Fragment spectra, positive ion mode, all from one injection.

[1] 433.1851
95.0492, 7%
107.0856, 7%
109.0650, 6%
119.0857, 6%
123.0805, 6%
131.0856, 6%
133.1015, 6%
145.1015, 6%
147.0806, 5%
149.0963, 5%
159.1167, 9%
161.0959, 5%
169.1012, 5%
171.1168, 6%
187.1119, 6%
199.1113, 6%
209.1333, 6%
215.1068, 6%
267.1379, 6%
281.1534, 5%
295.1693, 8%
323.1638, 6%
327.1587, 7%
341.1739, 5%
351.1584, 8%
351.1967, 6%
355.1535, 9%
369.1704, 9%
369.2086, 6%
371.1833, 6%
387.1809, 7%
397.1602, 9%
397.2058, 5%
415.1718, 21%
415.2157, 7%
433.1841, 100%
Neutral losses: CH2O2 to 387.1809, CH2O2 + H2O to 369.1704. Fragment formulas: 369.1704 C22H25O5+, 159.1167 C12H15+. Tentative composition C23H29O8+. Confidence 0.81. Retention 6.6 min.

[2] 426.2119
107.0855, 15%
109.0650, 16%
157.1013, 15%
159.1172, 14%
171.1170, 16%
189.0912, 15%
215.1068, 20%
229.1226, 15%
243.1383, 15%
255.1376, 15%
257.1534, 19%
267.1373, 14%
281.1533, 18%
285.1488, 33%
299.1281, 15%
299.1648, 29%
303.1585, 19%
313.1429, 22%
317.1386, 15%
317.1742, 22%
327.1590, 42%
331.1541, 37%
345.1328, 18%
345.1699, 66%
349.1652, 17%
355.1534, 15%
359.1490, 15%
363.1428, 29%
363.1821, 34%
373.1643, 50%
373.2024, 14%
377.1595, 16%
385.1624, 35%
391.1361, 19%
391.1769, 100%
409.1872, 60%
Ion C21H32NO8+, likely [M+NH4]+ of C21H28O8; structure open. Confidence 0.94. Retention 6.6 min.

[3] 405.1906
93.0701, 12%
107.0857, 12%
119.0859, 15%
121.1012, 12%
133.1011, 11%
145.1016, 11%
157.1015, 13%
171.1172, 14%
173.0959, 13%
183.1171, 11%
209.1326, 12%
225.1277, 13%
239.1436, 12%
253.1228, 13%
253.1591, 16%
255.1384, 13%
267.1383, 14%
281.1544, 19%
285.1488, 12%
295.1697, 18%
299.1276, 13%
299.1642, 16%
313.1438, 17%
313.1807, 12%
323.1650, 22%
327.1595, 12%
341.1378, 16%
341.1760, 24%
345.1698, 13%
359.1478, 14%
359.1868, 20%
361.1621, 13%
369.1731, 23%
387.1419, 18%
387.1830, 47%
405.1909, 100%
Neutral losses: C2H4O2 to 345.1698, C6H12O6 to 225.1277. Ion C22H29O7+, likely [M+H]+ of C22H28O7; structure open. Confidence 0.84. Retention 6.6 min.

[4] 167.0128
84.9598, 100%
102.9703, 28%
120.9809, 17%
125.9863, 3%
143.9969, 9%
Likely inorganic or metal-containing ion. Confidence 0.80. Retention 6.6 min.

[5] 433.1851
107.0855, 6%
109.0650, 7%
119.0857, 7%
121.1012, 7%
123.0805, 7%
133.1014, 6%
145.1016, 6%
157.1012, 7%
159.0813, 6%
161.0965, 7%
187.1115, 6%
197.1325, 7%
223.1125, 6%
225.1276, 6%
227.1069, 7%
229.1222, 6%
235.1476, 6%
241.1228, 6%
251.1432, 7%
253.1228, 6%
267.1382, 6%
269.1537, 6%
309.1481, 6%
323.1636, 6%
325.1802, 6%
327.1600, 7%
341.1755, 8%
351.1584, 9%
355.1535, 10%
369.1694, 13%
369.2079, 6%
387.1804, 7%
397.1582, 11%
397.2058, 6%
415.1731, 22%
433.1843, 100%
Neutral losses: CH2O2 to 387.1804, CH2O2 + H2O to 369.1694, C6H12O6 to 253.1228. Ion C23H29O8+, likely [M+H]+ of C23H28O8; structure open. Confidence 0.83. Retention 6.7 min.
Ranked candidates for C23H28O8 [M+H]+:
19% CC1(C)OC(=O)C=CC2(C)C1CC(=O)C1(C)C2CCC2(C)C(C(=O)O)OC(=O)C3OC321
81% something else

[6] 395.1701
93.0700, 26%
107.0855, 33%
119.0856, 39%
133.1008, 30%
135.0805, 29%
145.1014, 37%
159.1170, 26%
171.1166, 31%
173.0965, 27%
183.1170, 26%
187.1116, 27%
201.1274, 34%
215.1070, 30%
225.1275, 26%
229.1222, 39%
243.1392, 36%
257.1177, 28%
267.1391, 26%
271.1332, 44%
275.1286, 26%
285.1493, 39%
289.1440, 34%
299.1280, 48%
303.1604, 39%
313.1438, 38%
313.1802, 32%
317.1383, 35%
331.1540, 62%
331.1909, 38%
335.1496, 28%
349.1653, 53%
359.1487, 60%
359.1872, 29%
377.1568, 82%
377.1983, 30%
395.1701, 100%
Neutral losses: 2 H2O to 359.1487, CH2O2 to 349.1653, CH2O2 + H2O to 331.1540, C6H12O6 to 215.1070. Main product ions: 359.1487 C20H23O6+, 349.1653 C19H25O6+, 331.1540 C19H23O5+. Ion C20H27O8+, likely [M+H]+ of C20H26O8; structure open. Confidence 0.87. Retention 6.7 min.

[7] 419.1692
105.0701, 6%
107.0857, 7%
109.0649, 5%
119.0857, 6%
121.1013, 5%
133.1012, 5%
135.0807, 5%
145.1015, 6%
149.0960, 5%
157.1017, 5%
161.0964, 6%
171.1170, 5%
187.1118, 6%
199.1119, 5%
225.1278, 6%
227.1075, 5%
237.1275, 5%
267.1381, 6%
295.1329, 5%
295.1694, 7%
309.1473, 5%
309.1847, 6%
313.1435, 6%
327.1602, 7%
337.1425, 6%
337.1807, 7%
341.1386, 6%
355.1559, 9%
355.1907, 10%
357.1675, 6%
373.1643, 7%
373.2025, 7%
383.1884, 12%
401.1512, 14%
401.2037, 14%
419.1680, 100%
Neutral losses: CH2O2 to 373.1643. The ion is C22H27O8+. A better scan would help confirm this. Confidence 0.94. Retention 6.7 min.

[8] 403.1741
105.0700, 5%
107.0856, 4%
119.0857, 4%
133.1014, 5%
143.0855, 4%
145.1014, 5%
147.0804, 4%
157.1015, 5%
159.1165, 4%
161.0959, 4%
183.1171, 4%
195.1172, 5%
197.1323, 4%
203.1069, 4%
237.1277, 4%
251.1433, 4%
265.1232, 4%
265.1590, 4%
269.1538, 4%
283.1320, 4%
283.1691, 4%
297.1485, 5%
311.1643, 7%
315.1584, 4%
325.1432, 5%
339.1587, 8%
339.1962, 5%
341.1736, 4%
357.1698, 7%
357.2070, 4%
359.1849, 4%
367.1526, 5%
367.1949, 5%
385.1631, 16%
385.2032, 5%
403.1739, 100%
Neutral losses: H2O to 385.1631, 2 H2O to 367.1526, CH2O2 to 357.1698, CH2O2 + H2O to 339.1587. Tentative composition C22H27O7+. A better scan would help confirm this. Confidence 0.86. Retention 6.7 min.

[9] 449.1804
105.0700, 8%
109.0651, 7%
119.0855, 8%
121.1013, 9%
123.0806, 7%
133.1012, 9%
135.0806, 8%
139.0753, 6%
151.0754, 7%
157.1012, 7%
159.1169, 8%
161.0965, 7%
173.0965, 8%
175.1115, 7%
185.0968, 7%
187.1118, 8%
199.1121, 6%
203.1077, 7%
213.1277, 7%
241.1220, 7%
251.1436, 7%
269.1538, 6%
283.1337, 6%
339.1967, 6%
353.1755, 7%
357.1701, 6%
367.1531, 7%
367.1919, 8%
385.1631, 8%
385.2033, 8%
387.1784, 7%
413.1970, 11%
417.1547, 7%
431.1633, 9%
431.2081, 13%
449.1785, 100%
Neutral losses: CH4O to 417.1547. Tentative composition C23H29O9+. A better scan would help confirm this. Confidence 0.79. Retention 6.7 min.

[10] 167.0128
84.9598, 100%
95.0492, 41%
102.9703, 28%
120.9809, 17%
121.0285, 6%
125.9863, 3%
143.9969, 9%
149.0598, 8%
Likely inorganic or metal-containing ion. Confidence 0.80. Retention 6.7 min.

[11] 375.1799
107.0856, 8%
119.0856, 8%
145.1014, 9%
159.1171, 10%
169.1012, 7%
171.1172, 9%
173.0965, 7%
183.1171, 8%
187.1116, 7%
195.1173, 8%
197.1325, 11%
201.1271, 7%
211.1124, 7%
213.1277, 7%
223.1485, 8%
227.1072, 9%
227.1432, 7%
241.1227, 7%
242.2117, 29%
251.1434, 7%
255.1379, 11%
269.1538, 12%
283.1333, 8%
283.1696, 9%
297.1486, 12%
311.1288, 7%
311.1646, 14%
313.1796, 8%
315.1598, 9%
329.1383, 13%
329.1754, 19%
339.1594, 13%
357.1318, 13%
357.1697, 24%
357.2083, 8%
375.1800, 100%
Neutral losses: H2O to 357.1697, CH2O2 to 329.1754, C2H6O to 329.1383, CH2O2 + H2O to 311.1646. Assigned ions: 357.1697 C21H25O5+, 329.1754 C20H25O4+, 329.1383 C19H21O5+, 311.1646 C20H23O3+. Tentative composition C21H27O6+. Confidence 0.79. Retention 6.7 min.

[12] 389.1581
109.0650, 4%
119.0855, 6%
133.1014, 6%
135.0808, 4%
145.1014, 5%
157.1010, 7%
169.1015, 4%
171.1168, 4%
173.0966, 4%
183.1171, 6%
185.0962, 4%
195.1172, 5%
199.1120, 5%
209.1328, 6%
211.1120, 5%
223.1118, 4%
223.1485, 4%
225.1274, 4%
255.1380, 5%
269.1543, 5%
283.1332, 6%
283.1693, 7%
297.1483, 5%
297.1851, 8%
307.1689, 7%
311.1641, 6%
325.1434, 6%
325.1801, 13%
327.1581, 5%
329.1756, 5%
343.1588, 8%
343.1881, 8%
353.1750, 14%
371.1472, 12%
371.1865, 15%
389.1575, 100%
Neutral losses: H2O to 371.1472. Tentative composition C19H26NaO7+. Confidence 0.74. Retention 6.7 min.

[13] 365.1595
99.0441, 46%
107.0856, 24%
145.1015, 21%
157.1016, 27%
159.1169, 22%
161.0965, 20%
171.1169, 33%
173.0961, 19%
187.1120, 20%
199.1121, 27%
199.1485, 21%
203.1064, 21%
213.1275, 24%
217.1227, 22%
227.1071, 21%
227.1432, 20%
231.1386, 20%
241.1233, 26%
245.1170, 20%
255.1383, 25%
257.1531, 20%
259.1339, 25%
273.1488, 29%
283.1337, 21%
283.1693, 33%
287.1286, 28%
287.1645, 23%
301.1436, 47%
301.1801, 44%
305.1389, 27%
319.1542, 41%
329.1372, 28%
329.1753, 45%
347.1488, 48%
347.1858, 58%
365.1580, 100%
Neutral losses: H2O to 347.1488, CH2O2 to 319.1542, C2H4O2 to 305.1389, CH2O2 + H2O to 301.1436. Fragments: 347.1488 C19H23O6+, 319.1542 C18H23O5+, 301.1436 C18H21O4+, 273.1488 C17H21O3+, 171.1169 C13H15+, 99.0441 C5H7O2+. Ion C19H25O7+, likely [M+H]+ of C19H24O7; structure open. Confidence 0.90. Retention 6.8 min.

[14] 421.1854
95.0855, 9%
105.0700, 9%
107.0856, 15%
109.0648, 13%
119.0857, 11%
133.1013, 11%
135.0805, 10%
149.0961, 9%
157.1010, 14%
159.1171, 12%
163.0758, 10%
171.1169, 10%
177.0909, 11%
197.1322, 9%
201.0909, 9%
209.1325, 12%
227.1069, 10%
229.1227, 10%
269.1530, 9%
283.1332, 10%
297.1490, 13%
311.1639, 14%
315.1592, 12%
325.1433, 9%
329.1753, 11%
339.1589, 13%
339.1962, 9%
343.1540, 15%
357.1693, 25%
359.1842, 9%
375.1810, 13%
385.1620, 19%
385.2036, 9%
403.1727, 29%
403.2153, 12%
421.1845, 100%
Neutral losses: CH2O2 to 375.1810, CH2O2 + H2O to 357.1693. Peaks explained: 357.1693 C21H25O5+, 343.1540 C20H23O5+, 107.0856 C8H11+. Ion C22H29O8+, likely [M+H]+ of C22H28O8; structure open. Confidence 0.84. Retention 6.8 min.

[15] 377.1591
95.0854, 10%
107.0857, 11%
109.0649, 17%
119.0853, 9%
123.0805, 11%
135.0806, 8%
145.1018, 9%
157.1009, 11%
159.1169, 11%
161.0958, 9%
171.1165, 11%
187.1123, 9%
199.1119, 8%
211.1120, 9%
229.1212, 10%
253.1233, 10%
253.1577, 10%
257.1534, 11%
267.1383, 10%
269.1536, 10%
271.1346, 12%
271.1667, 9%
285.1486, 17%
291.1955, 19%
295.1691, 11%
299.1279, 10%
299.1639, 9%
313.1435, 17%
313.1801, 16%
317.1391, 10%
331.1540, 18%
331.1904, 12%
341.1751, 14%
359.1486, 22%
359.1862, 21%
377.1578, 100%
Neutral losses: H2O to 359.1486, CH2O2 to 331.1540, C2H4O2 to 317.1391, CH2O2 + H2O to 313.1435. Ion C20H25O7+, likely [M+H]+ of C20H24O7; structure open. Confidence 0.75. Retention 6.8 min.

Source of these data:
Source given for the study: environmental samples
MS platform: Q Exactive
Preparation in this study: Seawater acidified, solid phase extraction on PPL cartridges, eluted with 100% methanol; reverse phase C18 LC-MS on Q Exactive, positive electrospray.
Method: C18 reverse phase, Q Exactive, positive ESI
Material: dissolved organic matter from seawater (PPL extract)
Extract: solid phase extraction (PPL), methanol
Data set: Lab ETNP 2017 and 2018
